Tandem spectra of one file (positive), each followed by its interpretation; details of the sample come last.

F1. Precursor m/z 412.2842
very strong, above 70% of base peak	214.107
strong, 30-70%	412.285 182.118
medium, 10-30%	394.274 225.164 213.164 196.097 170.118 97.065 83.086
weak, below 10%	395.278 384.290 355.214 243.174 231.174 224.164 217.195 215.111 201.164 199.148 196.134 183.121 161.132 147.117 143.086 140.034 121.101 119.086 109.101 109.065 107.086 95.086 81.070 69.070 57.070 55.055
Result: Ion formula C26H38NO3+; adduct and structure open. It comes off at 634 s.
Annotated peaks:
m/z 412.285 C26H38NO3+ (precursor)
m/z 394.274 C26H36NO2+ (loss of H2O)
m/z 384.290 C25H38NO2+ (loss of CO)
m/z 231.174 C16H23O+ (loss of C10H15NO2)
m/z 225.164 C17H21+ (loss of C9H17NO3)
m/z 224.164 C13H22NO2+ (loss of C13H16O)
m/z 217.195 C16H25+ (loss of C10H13NO3)
m/z 213.164 C16H21+ (loss of C10H17NO3)
m/z 201.164 C15H21+
m/z 196.134 C11H18NO2+
m/z 196.097 C10H14NO3+
m/z 182.118 C10H16NO2+
m/z 170.118 C9H16NO2+
m/z 143.086 C11H11+
m/z 119.086 C9H11+
m/z 109.101 C8H13+
m/z 109.065 C7H9O+
m/z 97.065 C6H9O+
m/z 95.086 C7H11+
m/z 83.086 C6H11+
m/z 81.070 C6H9+
m/z 69.070 C5H9+
m/z 57.070 C4H9+

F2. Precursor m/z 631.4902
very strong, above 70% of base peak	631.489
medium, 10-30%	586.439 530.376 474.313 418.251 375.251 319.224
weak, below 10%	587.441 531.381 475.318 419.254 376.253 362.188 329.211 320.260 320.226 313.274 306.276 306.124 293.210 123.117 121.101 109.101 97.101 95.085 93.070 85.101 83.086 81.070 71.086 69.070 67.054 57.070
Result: Ion formula C37H68NaO6+; adduct and structure open. It comes off at 634 s.

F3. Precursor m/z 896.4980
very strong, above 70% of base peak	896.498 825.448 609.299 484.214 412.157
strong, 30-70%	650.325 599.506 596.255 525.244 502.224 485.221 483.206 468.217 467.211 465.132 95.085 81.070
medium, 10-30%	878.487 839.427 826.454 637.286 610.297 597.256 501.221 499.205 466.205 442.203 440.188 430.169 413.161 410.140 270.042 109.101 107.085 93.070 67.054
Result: Neutral losses: H2O to 878.487. Fragments with one fitting formula: 109.101 C8H13+, 107.085 C8H11+, 95.085 C7H11+, 93.070 C7H9+, 81.070 C6H9+, 67.054 C5H7+. It comes off at 634 s.

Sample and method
Species: Alternaria
MS platform: Q Exactive
Study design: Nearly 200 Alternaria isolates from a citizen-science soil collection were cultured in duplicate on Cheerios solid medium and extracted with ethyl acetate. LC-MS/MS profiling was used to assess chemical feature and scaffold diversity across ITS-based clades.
Extract: ethyl acetate
Method: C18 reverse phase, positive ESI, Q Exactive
Material: fungal culture extract
Time: 3 weeks
Title: Chemical and Genetic Fungal Diversity
Tags: LCMS, ALTERNARIA
Repository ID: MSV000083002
